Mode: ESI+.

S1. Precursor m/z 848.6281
(59.0496,100.0) = C3H7O+
(117.0910,36.0) = C6H13O2+
(175.1331,12.5) = C9H19O3+
(57.0339,7.8) = C3H5O+
(115.0755,4.7) = C6H11O2+
(233.1750,4.0) = C12H25O4+
What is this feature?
[M+NH4]+ of C42H86O15, probably CC(O)COC(C)COC(C)COC(C)COC(C)COC(C)COC(C)COC(C)COC(C)COC(C)COC(C)COC(C)COC(C)COC(C)CO. Likely class: Organooxygen compounds. Elutes at 5.4 min.
Ranked candidates for C42H86O15 [M+NH4]+: CC(O)COC(C)COC(C)COC(C)COC(C)COC(C)COC(C)COC(C)COC(C)COC(C)COC(C)COC(C)COC(C)COC(C)CO: 80%; other: 20%

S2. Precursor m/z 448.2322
(149.0597,100.0) = C9H9O2+
(163.0753,73.5) = C10H11O2+
(105.0335,30.9) = C7H5O+
Annotation?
Ion C24H34NO7+, likely [M+NH4]+ of C24H30O7; structure open. Likely class: Benzene and substituted derivatives. Elutes at 5.4 min.

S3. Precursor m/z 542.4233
(89.0597,100.0) = C4H9O2+
(133.0858,56.4) = C6H13O3+
(71.0859,43.5) = C5H11+
(57.0703,36.1) = C4H9+
(85.1012,30.4) = C6H13+
(177.1124,15.9) = C8H17O4+
(87.0443,7.1) = C4H7O2+
(73.0650,6.0) = C4H9O+
(59.0495,5.3) = C3H7O+
(58.9677,3.9)
(52.9549,3.8)
What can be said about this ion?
[M+NH4]+ of C27H56O9; a weak lead is CCCCCCCCCCCOCCOCCOCCOCCOCCOCCOCCOCCO or something close to it. Likely class: Organooxygen compounds. Elutes at 5.4 min.
Ranked candidates for C27H56O9 [M+NH4]+: CCCCCCCCCCCOCCOCCOCCOCCOCCOCCOCCOCCO: 60%; other: 40%

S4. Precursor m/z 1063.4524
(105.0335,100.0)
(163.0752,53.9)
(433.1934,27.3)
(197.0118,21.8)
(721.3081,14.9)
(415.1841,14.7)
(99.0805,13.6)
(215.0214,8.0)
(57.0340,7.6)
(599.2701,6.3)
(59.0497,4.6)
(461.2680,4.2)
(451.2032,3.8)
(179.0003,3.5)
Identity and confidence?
Fragments with one fitting formula: 99.0805 C6H11O+, 57.0340 C3H5O+. No formula scored well. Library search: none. Elutes at 5.4 min.

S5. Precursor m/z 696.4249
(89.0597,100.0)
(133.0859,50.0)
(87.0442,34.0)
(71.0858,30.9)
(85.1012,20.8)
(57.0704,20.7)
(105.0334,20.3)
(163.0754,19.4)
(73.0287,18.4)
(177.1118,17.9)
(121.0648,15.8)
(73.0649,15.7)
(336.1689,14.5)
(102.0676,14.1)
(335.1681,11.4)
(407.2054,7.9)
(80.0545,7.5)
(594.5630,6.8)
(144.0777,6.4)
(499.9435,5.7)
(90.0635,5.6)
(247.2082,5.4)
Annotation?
Fragments with one fitting formula: 133.0859 C6H13O3+, 121.0648 C8H9O+, 89.0597 C4H9O2+, 87.0442 C4H7O2+, 85.1012 C6H13+, 73.0649 C4H9O+, 73.0287 C3H5O2+, 71.0858 C5H11+. No formula scored well. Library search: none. Elutes at 5.4 min.

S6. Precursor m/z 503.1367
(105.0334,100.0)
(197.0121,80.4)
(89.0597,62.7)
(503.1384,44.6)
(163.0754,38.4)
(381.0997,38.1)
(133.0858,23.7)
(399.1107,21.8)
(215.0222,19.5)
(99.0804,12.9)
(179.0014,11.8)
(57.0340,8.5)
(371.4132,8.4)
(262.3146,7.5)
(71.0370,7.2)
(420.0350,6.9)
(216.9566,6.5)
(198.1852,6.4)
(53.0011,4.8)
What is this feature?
Fragments with one fitting formula: 133.0858 C6H13O3+, 99.0804 C6H11O+, 89.0597 C4H9O2+. No formula scored well. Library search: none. Elutes at 5.4 min.

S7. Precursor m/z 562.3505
(163.0752,100.0) = C10H11O2+
(149.0597,86.7) = C9H9O2+
(89.0597,58.9)
(71.0858,41.1) = C5H11+
(105.0334,41.1) = C7H5O+
(133.0859,25.2)
(85.1012,23.8) = C6H13+
(57.0703,23.4) = C4H9+
(81.0700,16.6) = C6H9+
(95.0854,16.3) = C7H11+
(121.0647,15.1) = C8H9O+
(193.0856,13.6) = C11H13O3+
(87.0440,13.4) = C4H7O2+
(67.0545,9.7) = C5H7+
(177.1123,9.5)
(109.1012,8.7) = C8H13+
(93.0698,7.9) = C7H9+
(69.0702,7.9) = C5H9+
(83.0856,7.2) = C6H11+
(365.1600,6.8)
(166.0899,6.1)
(127.0753,6.0) = C7H11O2+
What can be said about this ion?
Best ion formula, uncertain: C28H53NO8P+. The call may need more than this one scan. Elutes at 5.6 min.

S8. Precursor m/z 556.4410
(89.0597,100.0) = C4H9O2+
(133.0858,61.7) = C6H13O3+
(57.0703,43.5) = C4H9+
(71.0858,41.4) = C5H11+
(85.1012,33.7) = C6H13+
(177.1120,18.0) = C8H17O4+
(99.1167,7.3) = C7H15+
(87.0441,6.6) = C4H7O2+
(117.0909,5.3) = C6H13O2+
(73.0650,5.2) = C4H9O+
(111.1167,4.8) = C8H15+
(97.1012,4.7) = C7H13+
(371.2270,4.5) = C16H35O9+
(69.0702,4.3) = C5H9+
(113.1324,4.2) = C8H17+
(539.4160,3.4)
What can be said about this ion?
[M+NH4]+ of C28H58O9; probably Octaethylene glycol monododecyl ether, CCCCCCCCCCCCOCCOCCOCCOCCOCCOCCOCCOCCO or a near isomer. Likely class: Organooxygen compounds. Elutes at 5.6 min.
Ranked candidates for C28H58O9 [M+NH4]+: Octaethylene glycol monododecyl ether, CCCCCCCCCCCCOCCOCCOCCOCCOCCOCCOCCOCCO: 74%; other: 26%

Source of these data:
Source: Homo sapiens
Acquired on: Q Exactive
This injection: clinical group: Staphylococcus aureus device infection; method: C18 reverse phase, positive ESI, Q Exactive; extract: ethanol-water (1:1); material: nasal cavity swab; treatment: bacteriophage therapy with antibiotics
Project: Bacteriophage
